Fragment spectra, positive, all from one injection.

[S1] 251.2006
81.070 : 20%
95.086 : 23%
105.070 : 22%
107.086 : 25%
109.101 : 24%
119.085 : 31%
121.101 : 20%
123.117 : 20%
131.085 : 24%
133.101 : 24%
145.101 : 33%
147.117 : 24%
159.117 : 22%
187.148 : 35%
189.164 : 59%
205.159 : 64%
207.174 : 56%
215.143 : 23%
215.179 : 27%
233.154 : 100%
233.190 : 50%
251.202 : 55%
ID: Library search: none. No formula scored well. Neutral losses: H2O to 233.190, 2 H2O to 215.179, C2H6O to 205.159. By mass alone: 147.117 C11H15+, 133.101 C10H13+, 123.117 C9H15+, 119.085 C9H11+, 109.101 C8H13+, 107.086 C8H11+, 105.070 C8H9+, 95.086 C7H11+, 81.070 C6H9+. Retention time: 8.8 min.

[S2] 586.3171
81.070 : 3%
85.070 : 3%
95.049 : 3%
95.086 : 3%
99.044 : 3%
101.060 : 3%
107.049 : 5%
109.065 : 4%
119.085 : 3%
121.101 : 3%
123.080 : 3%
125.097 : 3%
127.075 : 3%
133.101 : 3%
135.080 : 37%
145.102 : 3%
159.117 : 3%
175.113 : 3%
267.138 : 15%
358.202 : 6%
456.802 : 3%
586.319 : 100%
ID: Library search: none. Ranked ion formulas (unconfirmed): C36H44NO6+ 0.53. Assuming C36H44NO6+: main product ions: 358.202 C21H28NO4+, 267.138 C18H19O2+, 159.117 C12H15+, 145.102 C11H13+, 135.080 C9H11O+, 133.101 C10H13+, 127.075 C7H11O2+, 125.097 C8H13O+, 123.080 C8H11O+, 119.085 C9H11+, 109.065 C7H9O+, 107.049 C7H7O+, 101.060 C5H9O2+, 99.044 C5H7O2+, 95.086 C7H11+, 95.049 C6H7O+, 81.070 C6H9+. Retention time: 8.9 min.

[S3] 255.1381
81.070 : 12% C6H9+
83.086 : 5% C6H11+
93.070 : 8% C7H9+
95.085 : 13% C7H11+
97.065 : 5% C6H9O+
107.086 : 9% C8H11+
109.101 : 13% C8H13+
119.085 : 5% C9H11+
121.101 : 8%
123.080 : 5% C8H11O+
123.117 : 7% C9H15+
131.049 : 6% C9H7O+
131.086 : 7% C10H11+
135.117 : 7% C10H15+
137.096 : 9% C9H13O+
149.132 : 7%
159.117 : 6% C12H15+ loss of C5H4O2
195.138 : 27%
213.055 : 5%
219.116 : 7% C17H15+ loss of 2 H2O
237.185 : 19%
255.138 : 100% C17H19O2+ (precursor)
ID: Composition C17H19O2+; not identified further. Retention time: 8.9 min.

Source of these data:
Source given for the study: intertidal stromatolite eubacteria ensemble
Instrument: Q Exactive
Study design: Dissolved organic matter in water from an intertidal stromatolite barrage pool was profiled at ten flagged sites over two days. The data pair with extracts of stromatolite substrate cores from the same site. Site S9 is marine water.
Sample metadata: method: C18 reverse phase, positive ESI, Q Exactive; material: pool water (dissolved organic matter); site: S4; setting: stromatolite barrage pool; extract: methanol (100%)
Title: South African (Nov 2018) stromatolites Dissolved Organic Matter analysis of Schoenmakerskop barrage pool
